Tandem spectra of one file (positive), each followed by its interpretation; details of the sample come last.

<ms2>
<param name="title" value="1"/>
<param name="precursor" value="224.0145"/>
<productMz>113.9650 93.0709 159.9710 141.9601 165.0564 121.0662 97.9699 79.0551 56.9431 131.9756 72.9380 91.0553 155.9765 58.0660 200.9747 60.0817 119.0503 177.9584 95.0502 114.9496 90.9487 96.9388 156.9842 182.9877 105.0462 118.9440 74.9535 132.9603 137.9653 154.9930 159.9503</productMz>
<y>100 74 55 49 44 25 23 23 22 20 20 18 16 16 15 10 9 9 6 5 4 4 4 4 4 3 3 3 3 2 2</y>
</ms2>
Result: Likely inorganic or metal-containing ion. A better scan would help confirm this. tR 7.9 min.

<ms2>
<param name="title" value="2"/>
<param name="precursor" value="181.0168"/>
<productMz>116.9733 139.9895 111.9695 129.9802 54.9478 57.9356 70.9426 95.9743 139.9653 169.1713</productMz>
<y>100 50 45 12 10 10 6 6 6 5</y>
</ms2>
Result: Likely inorganic or metal-containing ion. tR 7.9 min.

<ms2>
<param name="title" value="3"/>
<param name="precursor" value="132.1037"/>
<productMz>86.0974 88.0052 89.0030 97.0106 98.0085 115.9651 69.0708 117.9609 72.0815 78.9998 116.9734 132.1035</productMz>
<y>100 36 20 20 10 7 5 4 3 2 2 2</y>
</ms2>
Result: Precursor loses CH2O2 to 86.0974. Small ions: 86.0974 C5H12N+, 69.0708 C5H9+. Often a marker: 86.0974 (leucine or isoleucine immonium); isomers are possible. tR 7.9 min.

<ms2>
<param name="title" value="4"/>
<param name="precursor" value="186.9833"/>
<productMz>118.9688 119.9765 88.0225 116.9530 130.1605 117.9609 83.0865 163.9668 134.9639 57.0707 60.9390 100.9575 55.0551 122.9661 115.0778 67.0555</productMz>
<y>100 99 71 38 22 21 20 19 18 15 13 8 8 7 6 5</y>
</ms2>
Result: Likely inorganic or metal-containing ion. tR 7.9 min.

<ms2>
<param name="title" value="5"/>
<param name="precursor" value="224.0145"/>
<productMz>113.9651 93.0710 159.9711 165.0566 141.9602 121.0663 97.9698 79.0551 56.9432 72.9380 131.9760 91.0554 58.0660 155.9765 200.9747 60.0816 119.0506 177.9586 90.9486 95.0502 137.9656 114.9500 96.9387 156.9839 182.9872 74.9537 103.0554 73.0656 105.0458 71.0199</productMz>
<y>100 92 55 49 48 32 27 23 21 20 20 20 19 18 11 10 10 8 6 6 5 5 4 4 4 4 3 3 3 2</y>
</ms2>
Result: Likely inorganic or metal-containing ion. A better scan would help confirm this. tR 8.0 min.

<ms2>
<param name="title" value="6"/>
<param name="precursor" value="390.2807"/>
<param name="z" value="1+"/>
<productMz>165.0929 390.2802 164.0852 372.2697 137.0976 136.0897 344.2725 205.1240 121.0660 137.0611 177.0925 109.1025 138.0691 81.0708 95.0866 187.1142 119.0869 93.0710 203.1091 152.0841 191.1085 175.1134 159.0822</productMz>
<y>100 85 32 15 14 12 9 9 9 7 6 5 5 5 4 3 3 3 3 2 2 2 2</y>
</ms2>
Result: Precursor loses H2O to 372.2697. Small ions: 137.0976 C9H13O+, 109.1025 C8H13+. tR 8.0 min.

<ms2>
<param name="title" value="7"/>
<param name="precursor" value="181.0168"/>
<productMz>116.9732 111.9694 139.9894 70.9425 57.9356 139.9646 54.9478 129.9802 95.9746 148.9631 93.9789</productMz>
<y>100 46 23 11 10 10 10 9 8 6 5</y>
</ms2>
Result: Likely inorganic or metal-containing ion. tR 8.0 min.

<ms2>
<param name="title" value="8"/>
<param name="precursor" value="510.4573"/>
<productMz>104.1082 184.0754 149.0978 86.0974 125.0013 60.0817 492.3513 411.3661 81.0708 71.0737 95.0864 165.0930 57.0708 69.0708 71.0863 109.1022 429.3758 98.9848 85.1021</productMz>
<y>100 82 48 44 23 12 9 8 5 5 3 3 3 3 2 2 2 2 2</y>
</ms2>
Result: Small ions: 104.1082 C5H14NO+, 86.0974 C5H12N+, 60.0817 C3H10N+. Often a marker: 104.1082 (choline); isomers are possible. tR 8.0 min.

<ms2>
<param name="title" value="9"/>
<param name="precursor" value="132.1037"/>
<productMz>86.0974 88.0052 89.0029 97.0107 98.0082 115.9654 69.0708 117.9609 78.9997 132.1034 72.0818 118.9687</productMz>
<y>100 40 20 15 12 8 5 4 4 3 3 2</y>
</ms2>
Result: Precursor loses CH2O2 to 86.0974. Small ions: 86.0974 C5H12N+. Often a marker: 86.0974 (leucine or isoleucine immonium); isomers are possible. tR 8.0 min.

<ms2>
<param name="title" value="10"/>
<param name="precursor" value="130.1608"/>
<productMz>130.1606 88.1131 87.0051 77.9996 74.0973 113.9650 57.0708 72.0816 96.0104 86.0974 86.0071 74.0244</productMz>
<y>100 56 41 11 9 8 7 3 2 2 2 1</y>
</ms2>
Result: Precursor loses C3H6 to 88.1131, C4H8 to 74.0973. Small ions: 88.1131 C5H14N+, 74.0973 C4H12N+, 57.0708 C4H9+. tR 8.0 min.

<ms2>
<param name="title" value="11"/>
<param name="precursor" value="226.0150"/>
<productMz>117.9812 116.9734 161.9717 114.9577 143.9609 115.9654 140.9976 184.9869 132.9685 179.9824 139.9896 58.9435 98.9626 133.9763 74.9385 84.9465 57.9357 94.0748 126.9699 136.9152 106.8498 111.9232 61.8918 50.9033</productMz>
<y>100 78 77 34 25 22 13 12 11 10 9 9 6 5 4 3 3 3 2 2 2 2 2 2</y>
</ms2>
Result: Likely inorganic or metal-containing ion. tR 8.0 min.

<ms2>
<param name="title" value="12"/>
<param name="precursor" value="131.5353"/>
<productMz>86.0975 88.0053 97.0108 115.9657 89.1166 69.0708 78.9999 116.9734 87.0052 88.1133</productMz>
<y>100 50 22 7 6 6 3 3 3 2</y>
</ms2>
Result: No confident match or formula. tR 8.0 min.

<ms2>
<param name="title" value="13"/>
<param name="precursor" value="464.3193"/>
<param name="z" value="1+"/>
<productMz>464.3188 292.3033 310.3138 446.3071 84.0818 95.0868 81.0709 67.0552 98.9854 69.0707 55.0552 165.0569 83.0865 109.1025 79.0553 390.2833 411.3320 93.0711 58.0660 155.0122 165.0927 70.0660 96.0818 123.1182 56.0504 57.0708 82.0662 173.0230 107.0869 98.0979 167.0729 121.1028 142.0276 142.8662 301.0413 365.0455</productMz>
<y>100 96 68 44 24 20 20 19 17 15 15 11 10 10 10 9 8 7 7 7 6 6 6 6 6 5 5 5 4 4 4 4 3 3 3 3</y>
<annotation>"C23H47NO6P+ precursor" "" "" "C23H45NO5P+ loss of H2O" "C5H10N+" "C7H11+" "C6H9+" "C5H7+" "H4O4P+" "C5H9+" "C4H7+" "" "C6H11+" "C8H13+" "C6H7+" "" "" "C7H9+" "C3H8N+" "" "C10H13O2+" "C4H8N+" "C6H10N+" "C9H15+" "C3H6N+" "C4H9+" "C5H8N+" "" "C8H11+" "C6H12N+" "" "" "" "" "" ""</annotation>
</ms2>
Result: Likely formula C23H46NO6P ([M+H]+, ion C23H47NO6P+). Likely class: Glycerophospholipids. tR 8.0 min.
Candidates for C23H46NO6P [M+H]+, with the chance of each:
CCCCCC=CCC=CCCCCCCCCNCCOP(=O)(O)OCC(O)CO (in silico) 0.13
other 0.87

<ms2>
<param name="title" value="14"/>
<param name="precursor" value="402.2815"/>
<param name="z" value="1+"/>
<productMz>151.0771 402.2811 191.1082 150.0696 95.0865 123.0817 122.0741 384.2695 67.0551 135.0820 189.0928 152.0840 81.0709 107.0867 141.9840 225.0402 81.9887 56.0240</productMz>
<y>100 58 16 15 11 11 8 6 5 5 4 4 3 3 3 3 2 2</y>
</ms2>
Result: Small ions: 123.0817 C8H11O+, 95.0865 C7H11+. Candidate ion formulas, none certain: C20H40N3O3S+ 0.10. tR 8.0 min.

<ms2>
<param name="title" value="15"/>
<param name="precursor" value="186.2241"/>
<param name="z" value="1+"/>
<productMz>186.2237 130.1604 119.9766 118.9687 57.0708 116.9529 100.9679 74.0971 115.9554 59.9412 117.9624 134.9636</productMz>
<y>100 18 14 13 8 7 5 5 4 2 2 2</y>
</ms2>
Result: The ion is C12H28N+. tR 8.0 min.

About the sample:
Source: Mus musculus
MS platform: Q Exactive
Title: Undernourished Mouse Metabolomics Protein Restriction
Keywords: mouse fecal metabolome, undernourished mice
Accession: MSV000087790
